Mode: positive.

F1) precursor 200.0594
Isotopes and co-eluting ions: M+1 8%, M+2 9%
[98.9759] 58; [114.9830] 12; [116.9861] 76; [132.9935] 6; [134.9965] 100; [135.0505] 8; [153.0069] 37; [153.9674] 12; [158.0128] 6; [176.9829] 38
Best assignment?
Reads as calcium adduct ion (CaC8H13N2Na+). Observed at 1.2 min.

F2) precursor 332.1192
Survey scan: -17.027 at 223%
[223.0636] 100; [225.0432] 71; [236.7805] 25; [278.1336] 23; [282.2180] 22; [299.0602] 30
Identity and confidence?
Likely siloxane background ion. Observed at 1.2 min.

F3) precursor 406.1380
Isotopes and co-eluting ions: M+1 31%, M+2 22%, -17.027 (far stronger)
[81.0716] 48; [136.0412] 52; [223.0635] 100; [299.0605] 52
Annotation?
Likely siloxane background ion. A better scan would help confirm this. Observed at 1.2 min.

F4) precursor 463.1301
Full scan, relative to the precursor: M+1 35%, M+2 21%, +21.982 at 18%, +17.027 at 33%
[90.9850] 21 <C2H3O2S+>; [91.0581] 100 <C4H11S+>; [167.0556] 43; [172.9658] 20; [223.0628] 61 <C14H9NO2+•>; [225.0427] 66; [239.9727] 20; [299.0623] 61; [355.0692] 29 <C19H10F3N2O2+ (loss of C4H12OS)>; [359.0266] 30
Best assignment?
Best ion formula, uncertain: C23H22F3N2O3S+. Observed at 1.2 min.

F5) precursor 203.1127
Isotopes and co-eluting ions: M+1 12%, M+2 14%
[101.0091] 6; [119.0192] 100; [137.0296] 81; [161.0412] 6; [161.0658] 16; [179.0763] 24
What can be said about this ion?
Reads as magnesium adduct ion (MgC8H19O4+). Observed at 1.2 min.

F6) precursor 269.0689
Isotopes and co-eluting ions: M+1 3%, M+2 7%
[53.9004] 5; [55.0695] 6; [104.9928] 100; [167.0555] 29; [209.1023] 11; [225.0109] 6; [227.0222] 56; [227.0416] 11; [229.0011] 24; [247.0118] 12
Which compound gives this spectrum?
Losses from the precursor: C3H6 to 227.0222. Tentative formulas, best first: C11H14N2O4P+ 0.42. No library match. Observed at 1.2 min.

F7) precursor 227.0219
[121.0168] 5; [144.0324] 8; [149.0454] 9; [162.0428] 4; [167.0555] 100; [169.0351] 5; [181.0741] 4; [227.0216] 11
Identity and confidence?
Likely siloxane background ion. Observed at 1.3 min.

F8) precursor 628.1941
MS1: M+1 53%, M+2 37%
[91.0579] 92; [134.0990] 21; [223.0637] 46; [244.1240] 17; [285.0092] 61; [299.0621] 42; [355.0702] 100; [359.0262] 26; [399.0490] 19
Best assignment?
Likely siloxane background ion. Observed at 1.3 min.

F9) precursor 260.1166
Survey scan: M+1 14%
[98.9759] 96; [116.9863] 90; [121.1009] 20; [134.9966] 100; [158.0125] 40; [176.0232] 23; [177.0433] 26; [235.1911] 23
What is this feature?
Reads as calcium adduct ion (CaC10H22NO4+). Observed at 1.3 min.

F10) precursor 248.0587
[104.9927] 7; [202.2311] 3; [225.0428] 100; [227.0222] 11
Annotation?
Likely siloxane background ion. Observed at 1.3 min.

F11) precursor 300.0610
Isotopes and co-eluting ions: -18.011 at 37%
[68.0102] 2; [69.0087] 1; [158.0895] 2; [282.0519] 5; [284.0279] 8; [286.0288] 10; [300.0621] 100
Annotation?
Losses from the precursor: H2O to 282.0519. No confident formula. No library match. Observed at 1.3 min.

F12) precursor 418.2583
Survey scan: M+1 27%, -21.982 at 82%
[71.9211] 37; [100.0070] 36; [135.0804] 89 <C9H11O+>; [147.8994] 42; [191.1066] 100 <C12H15O2+>; [308.8179] 47
Identity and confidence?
Likely formula C24H32O5 ([M+NH4]+, ion C24H36NO5+). A better scan would help confirm this. Observed at 1.3 min.
Structure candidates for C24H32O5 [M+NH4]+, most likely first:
CCCOCC(O)COc1ccc(C(C)(C)c2ccc(OCC3CO3)cc2)cc1 24%
CC(C)OCC(O)COc1ccc(C(C)(C)c2ccc(OCC3CO3)cc2)cc1 (in silico) 14%
not listed 62%

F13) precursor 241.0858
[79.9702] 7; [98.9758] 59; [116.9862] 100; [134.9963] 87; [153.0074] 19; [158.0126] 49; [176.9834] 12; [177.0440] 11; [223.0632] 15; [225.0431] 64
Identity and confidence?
Reads as calcium adduct ion (CaC9H17N2O3+). The spectrum may be mixed. Observed at 1.3 min.

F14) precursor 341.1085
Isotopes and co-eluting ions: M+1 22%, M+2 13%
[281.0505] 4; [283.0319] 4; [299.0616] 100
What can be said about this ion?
Likely siloxane background ion. Observed at 1.3 min.

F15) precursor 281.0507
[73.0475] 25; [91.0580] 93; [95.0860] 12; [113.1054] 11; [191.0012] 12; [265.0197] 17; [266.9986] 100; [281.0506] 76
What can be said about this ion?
Likely siloxane background ion. Observed at 1.3 min.

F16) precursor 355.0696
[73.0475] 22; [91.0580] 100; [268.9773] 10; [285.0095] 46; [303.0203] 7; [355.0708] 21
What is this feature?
Likely siloxane background ion. Observed at 1.3 min.

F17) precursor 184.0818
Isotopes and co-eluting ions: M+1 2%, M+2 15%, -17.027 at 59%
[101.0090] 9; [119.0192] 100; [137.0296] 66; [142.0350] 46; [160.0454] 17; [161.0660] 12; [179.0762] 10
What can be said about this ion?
Reads as magnesium adduct ion (MgC7H14NO3+). Observed at 1.3 min.

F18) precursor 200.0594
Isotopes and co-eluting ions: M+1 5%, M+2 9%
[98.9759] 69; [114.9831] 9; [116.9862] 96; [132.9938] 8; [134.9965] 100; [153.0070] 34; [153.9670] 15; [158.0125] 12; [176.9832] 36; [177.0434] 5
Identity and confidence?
Reads as calcium adduct ion (CaC8H13N2Na+). Observed at 1.3 min.

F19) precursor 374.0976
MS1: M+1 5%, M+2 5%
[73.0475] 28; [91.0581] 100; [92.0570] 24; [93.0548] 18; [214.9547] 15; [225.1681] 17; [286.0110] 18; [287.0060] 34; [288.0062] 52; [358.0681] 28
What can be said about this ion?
Tentative formulas, best first: C15H18F2N3O4S+ 0.55. Top candidate: [M+H]+ of C15H17F2N3O4S. If C15H18F2N3O4S+: peaks explained: 358.0681 C14H14F2N3O4S+, 286.0110 C10H6F2N3O3S+, 93.0548 C3H9O3+, 91.0581 C4H11S+. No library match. Observed at 1.3 min.

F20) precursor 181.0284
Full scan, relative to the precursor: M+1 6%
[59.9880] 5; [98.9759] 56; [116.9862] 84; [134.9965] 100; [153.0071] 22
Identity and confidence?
Likely inorganic or metal-containing ion. Observed at 1.3 min.

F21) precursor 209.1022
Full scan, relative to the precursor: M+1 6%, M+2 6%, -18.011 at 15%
[135.0805] 6; [149.0448] 9 <C5H9O5+ (loss of C3H8O)>; [167.0554] 100 <C5H11O6+ (loss of C3H6)>; [169.0345] 5; [209.1021] 8 <C8H17O6+ (precursor)>
What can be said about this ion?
Best ion formula, uncertain: C8H17O6+. Observed at 1.3 min.
Structure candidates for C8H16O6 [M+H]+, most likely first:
propan-2-yl (2S,3R,4R)-2,3,4,5-tetrahydroxypentanoate, CC(C)OC(=O)C(O)C(O)C(O)CO 19%
not listed 81%

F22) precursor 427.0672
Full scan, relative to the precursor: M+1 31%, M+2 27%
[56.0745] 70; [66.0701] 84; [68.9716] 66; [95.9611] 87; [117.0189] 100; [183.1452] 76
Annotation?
Tentatively Arclofenin, O=C(O)CN(CC(=O)O)CC(=O)Nc1ccc(Cl)cc1C(=O)c1ccccc1 (C19H17ClN2O6, [M+Na]+). Much of the strong signal is not assigned to this ion. Observed at 1.3 min.

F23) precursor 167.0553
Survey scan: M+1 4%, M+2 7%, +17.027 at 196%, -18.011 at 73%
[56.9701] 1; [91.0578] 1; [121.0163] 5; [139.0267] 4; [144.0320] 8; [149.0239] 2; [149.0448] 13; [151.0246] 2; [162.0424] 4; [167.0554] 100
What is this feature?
Tentatively Xylonic acid, O=C(O)C(O)C(O)C(O)CO (C5H10O6, [M+H]+). Observed at 1.3 min.

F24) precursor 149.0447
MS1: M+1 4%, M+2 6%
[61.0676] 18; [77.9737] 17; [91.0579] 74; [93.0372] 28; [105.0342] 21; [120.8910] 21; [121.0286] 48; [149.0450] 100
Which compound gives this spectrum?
Composition C5H9O5+; not identified further. This ion alone may not settle the call. Observed at 1.3 min.

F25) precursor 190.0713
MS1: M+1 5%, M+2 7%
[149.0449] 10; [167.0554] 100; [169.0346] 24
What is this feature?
Likely siloxane background ion. Observed at 1.3 min.

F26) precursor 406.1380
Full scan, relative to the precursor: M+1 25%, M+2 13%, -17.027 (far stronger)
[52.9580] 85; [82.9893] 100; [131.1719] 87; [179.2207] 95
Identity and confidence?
Likely siloxane background ion. A better scan would help confirm this. Observed at 1.4 min.

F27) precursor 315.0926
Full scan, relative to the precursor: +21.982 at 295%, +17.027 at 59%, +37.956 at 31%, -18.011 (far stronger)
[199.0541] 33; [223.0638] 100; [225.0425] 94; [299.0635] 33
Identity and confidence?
Likely siloxane background ion. A better scan would help confirm this. Observed at 1.4 min.

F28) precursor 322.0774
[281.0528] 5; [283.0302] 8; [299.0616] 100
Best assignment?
Likely siloxane background ion. Observed at 1.4 min.

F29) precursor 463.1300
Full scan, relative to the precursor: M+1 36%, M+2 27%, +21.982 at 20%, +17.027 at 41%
[56.8896] 15; [91.0581] 80 <C4H11S+>; [101.9065] 23; [113.9519] 19; [167.0550] 28 <C6H12FO2S+>; [223.0633] 48 <C14H9NO2+•>; [225.0435] 49; [299.0620] 100 <C16H13NO3S+•>; [359.0307] 22 <C17H9F2N2O3S+ (loss of C6H13F)>
What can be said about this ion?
Best ion formula, uncertain: C23H22F3N2O3S+. Observed at 1.4 min.

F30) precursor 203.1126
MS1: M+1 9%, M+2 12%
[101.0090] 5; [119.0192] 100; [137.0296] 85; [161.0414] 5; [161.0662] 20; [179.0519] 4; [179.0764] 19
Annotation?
Reads as magnesium adduct ion (MgC8H19O4+). Observed at 1.4 min.

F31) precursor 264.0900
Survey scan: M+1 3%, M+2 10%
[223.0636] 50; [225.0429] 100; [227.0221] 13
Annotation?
Likely siloxane background ion. Observed at 1.4 min.

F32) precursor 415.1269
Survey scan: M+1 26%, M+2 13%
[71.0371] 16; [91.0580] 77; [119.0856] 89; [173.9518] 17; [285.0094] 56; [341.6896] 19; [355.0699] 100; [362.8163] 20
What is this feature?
Likely siloxane background ion. Observed at 1.4 min.

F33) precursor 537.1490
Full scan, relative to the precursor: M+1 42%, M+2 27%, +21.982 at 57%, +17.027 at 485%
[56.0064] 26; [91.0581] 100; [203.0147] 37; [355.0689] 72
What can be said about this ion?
Likely siloxane background ion. A better scan would help confirm this. Observed at 1.4 min.

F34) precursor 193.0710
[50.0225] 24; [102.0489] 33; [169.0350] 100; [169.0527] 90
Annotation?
Best ion formula, uncertain: C7H13O6+. Much of the strong signal is not assigned to this ion. The spectrum may be mixed. Observed at 1.4 min.

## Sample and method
Source: Homo sapiens
MS platform: Thermo Scientific Q Exactive Orbitrap
Material: cerebrospinal fluid
Time: run-in start (before transplantation)
Treatment: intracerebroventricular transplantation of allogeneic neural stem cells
Method: lipidomics positive mode
Clinical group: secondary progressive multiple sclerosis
Run details: time group: START
Data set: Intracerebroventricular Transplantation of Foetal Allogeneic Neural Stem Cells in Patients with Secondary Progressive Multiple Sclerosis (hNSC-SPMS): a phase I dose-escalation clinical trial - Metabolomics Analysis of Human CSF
